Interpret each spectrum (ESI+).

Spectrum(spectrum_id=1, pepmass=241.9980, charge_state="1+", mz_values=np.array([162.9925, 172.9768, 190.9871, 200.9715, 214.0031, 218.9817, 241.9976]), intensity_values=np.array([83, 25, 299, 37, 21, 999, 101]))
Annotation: Likely inorganic or metal-containing ion. RT = 0.5 min

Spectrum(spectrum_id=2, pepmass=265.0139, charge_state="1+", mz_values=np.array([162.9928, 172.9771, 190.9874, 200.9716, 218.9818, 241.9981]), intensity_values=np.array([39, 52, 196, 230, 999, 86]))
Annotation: Likely metal adduct ion. RT = 0.5 min

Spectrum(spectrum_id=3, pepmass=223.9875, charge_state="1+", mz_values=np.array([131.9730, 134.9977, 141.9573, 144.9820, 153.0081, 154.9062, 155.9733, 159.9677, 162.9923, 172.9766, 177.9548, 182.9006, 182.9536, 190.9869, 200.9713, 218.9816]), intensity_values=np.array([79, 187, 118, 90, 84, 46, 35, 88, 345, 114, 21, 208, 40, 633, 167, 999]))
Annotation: Likely inorganic or metal-containing ion. RT = 0.6 min

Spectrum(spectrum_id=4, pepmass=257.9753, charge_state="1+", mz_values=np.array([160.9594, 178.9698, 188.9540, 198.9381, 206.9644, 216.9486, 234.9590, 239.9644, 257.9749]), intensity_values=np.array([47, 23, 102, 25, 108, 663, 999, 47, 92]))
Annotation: Likely inorganic or metal-containing ion. RT = 0.6 min

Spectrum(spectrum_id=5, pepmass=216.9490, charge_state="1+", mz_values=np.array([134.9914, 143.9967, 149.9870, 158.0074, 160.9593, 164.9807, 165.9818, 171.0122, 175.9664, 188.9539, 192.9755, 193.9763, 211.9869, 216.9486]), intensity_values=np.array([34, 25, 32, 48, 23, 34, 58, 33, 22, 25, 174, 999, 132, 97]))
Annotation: Likely inorganic or metal-containing ion. RT = 0.6 min

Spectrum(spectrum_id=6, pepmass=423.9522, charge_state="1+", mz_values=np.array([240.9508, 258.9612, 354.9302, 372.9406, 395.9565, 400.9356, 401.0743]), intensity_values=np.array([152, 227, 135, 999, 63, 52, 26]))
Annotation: Likely inorganic or metal-containing ion. RT = 0.6 min

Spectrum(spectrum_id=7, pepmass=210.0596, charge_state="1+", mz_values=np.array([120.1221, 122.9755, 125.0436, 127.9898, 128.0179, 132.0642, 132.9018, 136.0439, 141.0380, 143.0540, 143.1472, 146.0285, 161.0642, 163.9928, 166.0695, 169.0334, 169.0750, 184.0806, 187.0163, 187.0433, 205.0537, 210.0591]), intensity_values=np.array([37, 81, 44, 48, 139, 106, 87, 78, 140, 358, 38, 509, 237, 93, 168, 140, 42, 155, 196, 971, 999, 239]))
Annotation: Mass differences fit CO2 to 166.0695. Small ions: 132.0642 C5H10NO3+. RT = 0.6 min

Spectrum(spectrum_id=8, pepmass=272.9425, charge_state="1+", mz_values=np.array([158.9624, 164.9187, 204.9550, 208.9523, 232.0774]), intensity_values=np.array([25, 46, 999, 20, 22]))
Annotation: Likely inorganic or metal-containing ion. RT = 0.6 min

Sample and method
MS platform: Orbitrap Fusion
Preparation in this study: Positive mode LC-MS/MS on an Orbitrap Fusion; MS2 acquisition.
Method: positive mode, MS2, Orbitrap Fusion
Title: DOM Interlab-LCMS 2021 - lab20
Tags: Marine DOM, algal extracts, interlab study
MassIVE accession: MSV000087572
